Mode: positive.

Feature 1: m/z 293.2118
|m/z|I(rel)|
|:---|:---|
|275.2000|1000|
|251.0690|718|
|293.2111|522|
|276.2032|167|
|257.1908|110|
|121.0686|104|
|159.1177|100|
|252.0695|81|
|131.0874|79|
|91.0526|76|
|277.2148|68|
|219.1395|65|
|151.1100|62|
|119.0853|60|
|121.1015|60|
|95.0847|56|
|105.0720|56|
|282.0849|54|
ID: Ion C18H29O3+, likely [M+H]+ of C18H28O3; structure open. RT = 6.4 min.
Fragment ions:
- 293.2111 = precursor
- 275.2000 = C18H27O2+ loss of H2O
- 257.1908 = C18H25O+ loss of 2 H2O
- 159.1177 = C12H15+ loss of C6H14O3
- 121.1015 = C9H13+ loss of C9H16O3
- 119.0853 = C9H11+ loss of C9H18O3
- 95.0847 = C7H11+ loss of C11H18O3

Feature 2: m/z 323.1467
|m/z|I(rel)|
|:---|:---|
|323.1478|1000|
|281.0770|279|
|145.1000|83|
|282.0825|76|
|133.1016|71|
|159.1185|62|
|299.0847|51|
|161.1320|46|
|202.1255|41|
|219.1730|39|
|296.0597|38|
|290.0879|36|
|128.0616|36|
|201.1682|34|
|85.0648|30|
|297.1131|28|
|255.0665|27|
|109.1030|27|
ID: Fragments with one fitting formula: 161.1320 C12H17+, 133.1016 C10H13+, 85.0648 C5H9O+. No confident formula. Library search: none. RT = 6.4 min

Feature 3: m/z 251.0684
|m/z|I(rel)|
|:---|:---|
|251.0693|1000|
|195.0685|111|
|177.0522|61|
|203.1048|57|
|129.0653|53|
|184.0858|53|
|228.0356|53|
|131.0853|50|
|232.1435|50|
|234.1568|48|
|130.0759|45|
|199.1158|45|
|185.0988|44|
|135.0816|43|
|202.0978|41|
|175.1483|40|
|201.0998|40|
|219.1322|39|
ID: Fragments with one fitting formula: 131.0853 C10H11+, 129.0653 C5H9N2O2+. No confident formula. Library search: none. RT = 6.4 min

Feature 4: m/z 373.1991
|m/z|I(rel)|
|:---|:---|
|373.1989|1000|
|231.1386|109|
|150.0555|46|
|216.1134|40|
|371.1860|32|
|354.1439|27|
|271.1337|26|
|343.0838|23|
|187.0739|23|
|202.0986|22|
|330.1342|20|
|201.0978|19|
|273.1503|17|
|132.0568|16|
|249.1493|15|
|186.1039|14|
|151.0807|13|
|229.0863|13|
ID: Tentative composition C20H30NaO5+. RT = 6.4 min

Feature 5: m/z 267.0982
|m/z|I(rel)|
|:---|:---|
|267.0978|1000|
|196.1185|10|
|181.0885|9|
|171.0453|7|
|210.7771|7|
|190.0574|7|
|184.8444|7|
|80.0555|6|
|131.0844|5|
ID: Tentative composition C15H16NaO3+. This ion alone may not settle the call. RT = 6.6 min

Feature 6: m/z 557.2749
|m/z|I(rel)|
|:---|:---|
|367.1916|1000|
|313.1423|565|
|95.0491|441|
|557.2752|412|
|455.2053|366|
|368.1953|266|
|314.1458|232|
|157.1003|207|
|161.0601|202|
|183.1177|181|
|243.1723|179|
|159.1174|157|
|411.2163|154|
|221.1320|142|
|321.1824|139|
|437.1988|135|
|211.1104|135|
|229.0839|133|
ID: Tentative composition C31H41O9+. A better scan would help confirm this. RT = 6.7 min.
Fragment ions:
- 557.2752 = precursor
- 455.2053 = C26H31O7+ loss of C5H10O2
- 411.2163 = C25H31O5+ loss of C6H10O4
- 367.1916 = C23H27O4+ loss of C8H14O5
- 313.1423 = C19H21O4+
- 221.1320 = C17H17+
- 183.1177 = C14H15+
- 161.0601 = C10H9O2+
- 159.1174 = C12H15+
- 157.1003 = C12H13+
- 95.0491 = C6H7O+

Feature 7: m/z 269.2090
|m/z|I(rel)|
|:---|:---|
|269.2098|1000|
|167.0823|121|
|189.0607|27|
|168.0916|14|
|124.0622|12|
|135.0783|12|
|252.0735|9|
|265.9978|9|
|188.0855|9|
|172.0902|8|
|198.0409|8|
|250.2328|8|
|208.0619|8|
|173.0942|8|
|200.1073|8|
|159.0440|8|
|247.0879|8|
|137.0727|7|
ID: Tentative composition C14H30NaO3+. Possibly formed in the source. RT = 6.7 min

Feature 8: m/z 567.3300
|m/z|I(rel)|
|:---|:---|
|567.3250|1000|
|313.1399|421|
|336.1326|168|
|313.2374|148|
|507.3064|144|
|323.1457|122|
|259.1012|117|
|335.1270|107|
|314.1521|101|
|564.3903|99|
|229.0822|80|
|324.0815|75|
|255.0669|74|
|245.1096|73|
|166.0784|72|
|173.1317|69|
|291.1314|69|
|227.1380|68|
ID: Fragments with one fitting formula: 173.1317 C13H17+. No confident formula. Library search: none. RT = 6.7 min

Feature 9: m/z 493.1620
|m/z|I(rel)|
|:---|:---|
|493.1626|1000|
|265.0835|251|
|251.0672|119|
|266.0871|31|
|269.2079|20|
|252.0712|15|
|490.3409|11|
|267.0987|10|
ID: Ion C29H26NaO6+, likely [M+Na]+ of C29H26O6; structure open. Likely class: Coumarins and derivatives. RT = 6.7 min.
Fragment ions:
- 493.1626 = precursor
- 267.0987 = C15H16NaO3+
- 265.0835 = C15H14NaO3+
- 251.0672 = C14H12NaO3+

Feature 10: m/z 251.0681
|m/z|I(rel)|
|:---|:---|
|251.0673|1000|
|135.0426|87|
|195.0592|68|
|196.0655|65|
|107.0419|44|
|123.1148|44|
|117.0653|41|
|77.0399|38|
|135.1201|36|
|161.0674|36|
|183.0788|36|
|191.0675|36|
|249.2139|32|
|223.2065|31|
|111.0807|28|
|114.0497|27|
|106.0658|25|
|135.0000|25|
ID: Fragments with one fitting formula: 117.0653 C4H9N2O2+, 111.0807 C7H11O+, 106.0658 C7H8N+. No confident formula. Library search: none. RT = 6.8 min

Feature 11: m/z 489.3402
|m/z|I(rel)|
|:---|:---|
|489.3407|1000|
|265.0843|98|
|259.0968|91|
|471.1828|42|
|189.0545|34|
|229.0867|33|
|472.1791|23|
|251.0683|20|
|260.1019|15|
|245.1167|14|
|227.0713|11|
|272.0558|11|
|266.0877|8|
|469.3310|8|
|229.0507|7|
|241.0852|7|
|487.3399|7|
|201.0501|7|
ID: Tentative composition C24H50NaO8+. This ion alone may not settle the call. RT = 6.8 min

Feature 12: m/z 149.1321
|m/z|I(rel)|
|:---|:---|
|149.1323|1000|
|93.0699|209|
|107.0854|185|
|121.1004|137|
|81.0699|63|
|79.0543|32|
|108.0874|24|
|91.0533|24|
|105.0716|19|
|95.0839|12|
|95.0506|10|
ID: Composition C11H17+; not identified further. A better scan would help confirm this. RT = 6.9 min.
Fragment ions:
- 149.1323 = precursor
- 121.1004 = C9H13+ loss of C2H4
- 107.0854 = C8H11+ loss of C3H6
- 93.0699 = C7H9+ loss of C4H8
- 91.0533 = C7H7+ loss of C4H10
- 81.0699 = C6H9+ loss of C5H8
- 79.0543 = C6H7+ loss of C5H10

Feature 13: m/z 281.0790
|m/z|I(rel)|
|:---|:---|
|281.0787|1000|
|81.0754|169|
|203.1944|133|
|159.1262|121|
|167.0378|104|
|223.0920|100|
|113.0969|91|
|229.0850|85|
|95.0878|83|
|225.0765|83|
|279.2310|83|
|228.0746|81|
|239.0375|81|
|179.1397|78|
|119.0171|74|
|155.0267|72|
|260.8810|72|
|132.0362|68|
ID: Tentative composition C15H14NaO4+. A better scan would help confirm this. RT = 6.9 min

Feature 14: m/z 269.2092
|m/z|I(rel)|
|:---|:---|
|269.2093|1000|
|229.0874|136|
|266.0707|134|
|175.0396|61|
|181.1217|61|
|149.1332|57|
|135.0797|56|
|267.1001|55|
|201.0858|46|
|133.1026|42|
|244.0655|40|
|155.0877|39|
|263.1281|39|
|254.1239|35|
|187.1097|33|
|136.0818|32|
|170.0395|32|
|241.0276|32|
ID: No confident formula. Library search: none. RT = 6.9 min

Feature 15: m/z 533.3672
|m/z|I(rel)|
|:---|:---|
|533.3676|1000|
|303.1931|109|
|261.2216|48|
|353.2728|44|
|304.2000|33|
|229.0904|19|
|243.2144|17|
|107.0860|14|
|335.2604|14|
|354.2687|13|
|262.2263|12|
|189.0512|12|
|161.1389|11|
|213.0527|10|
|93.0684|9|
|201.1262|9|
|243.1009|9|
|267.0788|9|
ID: Tentative composition C26H54NaO9+. This ion alone may not settle the call. RT = 6.9 min

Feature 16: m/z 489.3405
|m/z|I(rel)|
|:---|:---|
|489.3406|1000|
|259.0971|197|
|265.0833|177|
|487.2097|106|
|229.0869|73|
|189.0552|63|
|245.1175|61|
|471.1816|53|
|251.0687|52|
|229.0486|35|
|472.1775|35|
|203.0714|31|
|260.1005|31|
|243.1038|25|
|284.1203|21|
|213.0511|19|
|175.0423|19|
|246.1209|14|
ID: Tentative composition C24H50NaO8+. This ion alone may not settle the call. RT = 6.9 min

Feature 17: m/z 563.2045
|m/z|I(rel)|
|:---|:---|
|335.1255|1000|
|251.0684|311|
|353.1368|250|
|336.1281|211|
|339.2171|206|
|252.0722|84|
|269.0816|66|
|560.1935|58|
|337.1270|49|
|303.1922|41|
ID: Ion C33H32NaO7+, likely [M+Na]+ of C33H32O7; structure open. RT = 7.0 min.
Fragment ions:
- 335.1255 = C19H20NaO4+
- 269.0816 = C16H13O4+
- 251.0684 = C14H12NaO3+

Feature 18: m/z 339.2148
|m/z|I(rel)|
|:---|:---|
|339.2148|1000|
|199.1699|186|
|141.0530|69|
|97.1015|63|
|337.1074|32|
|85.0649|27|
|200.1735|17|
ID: Fragments with one fitting formula: 97.1015 C7H13+, 85.0649 C5H9O+. No confident formula. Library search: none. RT = 7.0 min

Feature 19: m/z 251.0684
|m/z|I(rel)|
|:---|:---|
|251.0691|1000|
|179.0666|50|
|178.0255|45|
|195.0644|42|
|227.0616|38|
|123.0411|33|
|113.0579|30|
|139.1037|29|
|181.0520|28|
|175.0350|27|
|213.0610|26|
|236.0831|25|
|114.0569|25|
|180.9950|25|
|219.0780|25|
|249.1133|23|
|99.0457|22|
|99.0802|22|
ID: Composition C14H12NaO3+; not identified further. This ion alone may not settle the call. RT = 7.0 min

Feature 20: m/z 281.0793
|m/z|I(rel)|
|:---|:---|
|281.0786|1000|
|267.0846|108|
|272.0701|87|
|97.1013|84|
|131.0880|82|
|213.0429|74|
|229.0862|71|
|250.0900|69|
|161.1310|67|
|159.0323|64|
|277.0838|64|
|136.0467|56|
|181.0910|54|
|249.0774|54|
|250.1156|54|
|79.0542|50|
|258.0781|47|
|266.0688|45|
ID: Tentative composition C15H14NaO4+. A better scan would help confirm this. RT = 7.0 min

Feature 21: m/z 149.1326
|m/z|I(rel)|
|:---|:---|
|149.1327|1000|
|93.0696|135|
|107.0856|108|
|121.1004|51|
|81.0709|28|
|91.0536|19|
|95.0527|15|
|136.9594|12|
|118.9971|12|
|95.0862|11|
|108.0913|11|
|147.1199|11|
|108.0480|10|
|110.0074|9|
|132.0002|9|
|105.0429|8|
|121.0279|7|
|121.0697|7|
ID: Composition C11H17+; not identified further. A better scan would help confirm this. RT = 7.0 min.
Fragment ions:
- 149.1327 = precursor
- 121.1004 = C9H13+ loss of C2H4
- 107.0856 = C8H11+ loss of C3H6
- 95.0862 = C7H11+ loss of C4H6
- 93.0696 = C7H9+ loss of C4H8
- 91.0536 = C7H7+ loss of C4H10
- 81.0709 = C6H9+ loss of C5H8

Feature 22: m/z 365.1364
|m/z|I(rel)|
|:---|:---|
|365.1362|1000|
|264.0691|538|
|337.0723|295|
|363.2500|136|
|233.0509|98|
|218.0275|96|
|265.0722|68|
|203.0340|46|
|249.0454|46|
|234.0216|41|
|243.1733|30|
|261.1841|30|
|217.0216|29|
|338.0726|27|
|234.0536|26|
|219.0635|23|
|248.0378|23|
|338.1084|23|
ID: Composition C20H22NaO5+; not identified further. This ion alone may not settle the call. RT = 7.0 min

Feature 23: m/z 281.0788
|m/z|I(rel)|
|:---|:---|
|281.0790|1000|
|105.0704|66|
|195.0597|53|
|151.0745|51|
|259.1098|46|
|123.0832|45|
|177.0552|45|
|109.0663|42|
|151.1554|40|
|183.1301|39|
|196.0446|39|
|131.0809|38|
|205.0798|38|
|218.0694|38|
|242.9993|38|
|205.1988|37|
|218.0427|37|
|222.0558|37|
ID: Tentative composition C15H14NaO4+. A better scan would help confirm this. RT = 7.0 min

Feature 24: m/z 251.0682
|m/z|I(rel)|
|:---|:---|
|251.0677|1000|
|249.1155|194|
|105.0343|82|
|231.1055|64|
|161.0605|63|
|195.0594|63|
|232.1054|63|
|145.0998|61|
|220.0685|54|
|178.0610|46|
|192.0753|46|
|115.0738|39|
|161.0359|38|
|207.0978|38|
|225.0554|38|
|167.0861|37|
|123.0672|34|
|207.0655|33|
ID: No confident formula. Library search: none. RT = 7.0 min

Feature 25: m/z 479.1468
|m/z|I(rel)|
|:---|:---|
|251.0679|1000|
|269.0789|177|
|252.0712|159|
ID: Tentative composition C28H24NaO6+. A better scan would help confirm this. RT = 7.0 min.
Fragment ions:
- 269.0789 = C14H14NaO4+
- 251.0679 = C14H12NaO3+

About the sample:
Species: Citrus sinensis
Instrument: maXis 4G
Preparation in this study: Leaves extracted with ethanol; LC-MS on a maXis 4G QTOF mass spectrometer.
Material: leaf
Extract: ethanol
Method: maXis 4G LC-MS
Project: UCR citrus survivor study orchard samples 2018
